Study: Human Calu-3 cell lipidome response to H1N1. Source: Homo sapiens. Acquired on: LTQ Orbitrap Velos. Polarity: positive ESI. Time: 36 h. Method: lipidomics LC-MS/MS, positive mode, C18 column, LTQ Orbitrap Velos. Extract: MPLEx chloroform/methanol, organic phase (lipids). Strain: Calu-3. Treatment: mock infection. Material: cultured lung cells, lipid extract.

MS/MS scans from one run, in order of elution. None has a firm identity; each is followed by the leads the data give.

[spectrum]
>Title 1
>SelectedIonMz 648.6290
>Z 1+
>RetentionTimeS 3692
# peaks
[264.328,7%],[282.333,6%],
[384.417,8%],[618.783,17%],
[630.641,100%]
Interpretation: Ion formula C42H82NO3+; adduct and structure open. A better scan would help confirm this. Some main peaks are unassigned, so the spectrum may be mixed.

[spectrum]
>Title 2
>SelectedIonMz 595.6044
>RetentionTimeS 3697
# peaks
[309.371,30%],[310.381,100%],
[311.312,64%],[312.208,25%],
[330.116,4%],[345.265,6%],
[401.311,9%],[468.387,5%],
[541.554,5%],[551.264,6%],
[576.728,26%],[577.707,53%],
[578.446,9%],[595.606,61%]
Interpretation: Best ion formula, uncertain: C38H77N2O2+. What was isolated is the M+2 isotope of that ion.

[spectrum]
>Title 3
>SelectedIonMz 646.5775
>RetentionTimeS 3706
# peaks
[109.102,6%] = C8H13+,[121.101,5%] = C9H13+,
[250.254,6%] = C17H32N+,[252.268,26%] = C17H34N+,
[262.252,32%] = C18H32N+,[264.268,100%] = C18H34N+,
[278.284,7%] = C19H36N+,[280.264,7%] = C18H34NO+,
[282.278,18%] = C18H36NO+,[616.593,7%],
[628.599,17%]
Interpretation: Best ion formula, uncertain: C41H76NO4+. (p = 0.64).
Structure candidates for C41H75NO4 [M+H]+, most likely first: CCCCCCCCCCCCCC=CC(O)C(CO)NC(=O)CCCCCCCCCCCCc1oc(CCCCC)cc1C (in silico) 0.13; something else 0.87

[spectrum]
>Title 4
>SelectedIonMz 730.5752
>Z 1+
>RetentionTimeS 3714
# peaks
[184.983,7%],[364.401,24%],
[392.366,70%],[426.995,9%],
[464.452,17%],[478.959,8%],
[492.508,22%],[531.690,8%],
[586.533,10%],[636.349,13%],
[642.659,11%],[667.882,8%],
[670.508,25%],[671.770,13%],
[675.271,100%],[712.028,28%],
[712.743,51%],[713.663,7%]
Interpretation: Best ion formula, uncertain: C41H81NO7P+.

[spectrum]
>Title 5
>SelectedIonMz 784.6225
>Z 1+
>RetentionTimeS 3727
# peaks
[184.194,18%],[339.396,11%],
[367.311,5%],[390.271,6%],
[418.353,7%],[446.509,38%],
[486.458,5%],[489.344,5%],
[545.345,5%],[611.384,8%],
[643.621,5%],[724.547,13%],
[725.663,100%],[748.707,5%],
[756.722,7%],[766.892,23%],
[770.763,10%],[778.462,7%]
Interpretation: Best ion formula, uncertain: C45H87NO7P+. Some main peaks are unassigned, so the spectrum may be mixed.

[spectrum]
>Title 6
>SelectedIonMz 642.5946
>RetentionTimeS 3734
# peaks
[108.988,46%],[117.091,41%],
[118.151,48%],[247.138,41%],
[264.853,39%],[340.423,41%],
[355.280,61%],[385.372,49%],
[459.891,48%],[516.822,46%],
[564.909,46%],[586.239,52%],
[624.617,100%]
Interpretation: Best ion formula, uncertain: C39H78NO5+. What was isolated is the M+2 isotope of that ion.

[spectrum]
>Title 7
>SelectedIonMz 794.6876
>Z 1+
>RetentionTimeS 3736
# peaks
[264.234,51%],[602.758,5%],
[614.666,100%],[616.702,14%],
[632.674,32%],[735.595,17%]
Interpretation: Ion formula C48H92NO7+; adduct and structure open. A better scan would help confirm this.

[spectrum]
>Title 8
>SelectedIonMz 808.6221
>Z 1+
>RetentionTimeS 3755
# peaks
[258.169,9%],[446.391,9%],
[448.494,19%],[598.392,6%],
[616.870,5%],[625.588,14%],
[628.686,39%],[646.749,16%],
[685.863,10%],[710.733,6%],
[738.826,5%],[749.620,100%] = C46H86O5P+ (loss of CHNO2),
[765.566,43%] = C44H80NO7P+•,[790.487,7%]
Interpretation: Best ion formula, uncertain: C47H87NO7P+. A better scan would help confirm this. (p = 0.90)
